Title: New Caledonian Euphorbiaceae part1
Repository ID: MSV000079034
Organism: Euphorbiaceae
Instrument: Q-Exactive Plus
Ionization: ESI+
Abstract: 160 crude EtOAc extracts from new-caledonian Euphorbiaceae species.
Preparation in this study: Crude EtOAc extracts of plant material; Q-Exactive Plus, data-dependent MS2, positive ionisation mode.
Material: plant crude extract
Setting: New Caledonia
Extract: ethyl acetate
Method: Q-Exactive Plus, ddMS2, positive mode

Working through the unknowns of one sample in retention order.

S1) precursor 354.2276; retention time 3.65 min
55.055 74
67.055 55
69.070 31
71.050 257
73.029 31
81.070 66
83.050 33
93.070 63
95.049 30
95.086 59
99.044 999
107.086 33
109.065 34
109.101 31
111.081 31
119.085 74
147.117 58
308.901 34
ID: Small ions: 119.085 C9H11+, 99.044 C5H7O2+, 95.086 C7H11+, 93.070 C7H9+, 81.070 C6H9+, 71.050 C4H7O+, 67.055 C5H7+, 55.055 C4H7+. Formula: undetermined. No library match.

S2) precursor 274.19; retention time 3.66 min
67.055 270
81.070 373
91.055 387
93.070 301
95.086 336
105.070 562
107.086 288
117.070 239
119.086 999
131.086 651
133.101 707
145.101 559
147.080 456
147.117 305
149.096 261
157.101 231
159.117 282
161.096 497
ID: Small ions: 161.096 C11H13O+, 157.101 C12H13+, 149.096 C10H13O+, 147.080 C10H11O+, 131.086 C10H11+, 119.086 C9H11+, 117.070 C9H9+, 107.086 C8H11+, 105.070 C8H9+, 95.086 C7H11+, 93.070 C7H9+, 91.055 C7H7+, 81.070 C6H9+, 67.055 C5H7+. Often a marker: 91.055 (benzyl or tropylium); isomers are possible. Formula: undetermined. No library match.

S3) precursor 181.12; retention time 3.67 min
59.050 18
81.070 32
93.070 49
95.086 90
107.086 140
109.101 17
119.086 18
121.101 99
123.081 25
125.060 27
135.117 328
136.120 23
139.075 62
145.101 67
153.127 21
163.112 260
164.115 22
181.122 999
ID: Small ions: 123.081 C8H11O+, 109.101 C8H13+, 107.086 C8H11+, 59.050 C3H7O+. Formula: undetermined. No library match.

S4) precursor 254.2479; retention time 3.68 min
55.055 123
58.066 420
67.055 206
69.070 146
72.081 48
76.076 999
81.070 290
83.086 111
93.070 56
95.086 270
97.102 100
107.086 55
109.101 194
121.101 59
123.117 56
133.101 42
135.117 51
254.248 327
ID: Small ions: 123.117 C9H15+, 109.101 C8H13+, 97.102 C7H13+, 95.086 C7H11+, 83.086 C6H11+, 81.070 C6H9+, 76.076 C3H10NO+, 69.070 C5H9+. Formula: undetermined. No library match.

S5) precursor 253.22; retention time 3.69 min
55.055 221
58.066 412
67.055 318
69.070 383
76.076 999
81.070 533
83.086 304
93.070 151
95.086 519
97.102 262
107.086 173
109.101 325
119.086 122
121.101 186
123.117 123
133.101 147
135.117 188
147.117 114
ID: Formula: undetermined. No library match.

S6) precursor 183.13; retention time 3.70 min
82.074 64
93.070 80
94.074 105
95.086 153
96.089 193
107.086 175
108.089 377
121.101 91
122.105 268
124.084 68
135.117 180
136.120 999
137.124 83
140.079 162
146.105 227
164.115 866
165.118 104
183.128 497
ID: Formula: undetermined. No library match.

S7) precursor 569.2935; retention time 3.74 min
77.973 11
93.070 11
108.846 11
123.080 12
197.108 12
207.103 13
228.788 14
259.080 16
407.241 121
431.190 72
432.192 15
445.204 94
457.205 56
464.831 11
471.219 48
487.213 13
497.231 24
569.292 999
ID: Small ions: 93.070 C7H9+. Formula: undetermined. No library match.

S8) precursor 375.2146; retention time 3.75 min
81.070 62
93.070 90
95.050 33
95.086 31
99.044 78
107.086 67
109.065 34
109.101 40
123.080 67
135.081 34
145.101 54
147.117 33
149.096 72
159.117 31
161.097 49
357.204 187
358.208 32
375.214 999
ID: Small ions: 149.096 C10H13O+, 135.081 C9H11O+, 123.080 C8H11O+, 109.065 C7H9O+, 107.086 C8H11+, 99.044 C5H7O2+, 95.086 C7H11+, 95.050 C6H7O+, 93.070 C7H9+, 81.070 C6H9+. Formula: undetermined. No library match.
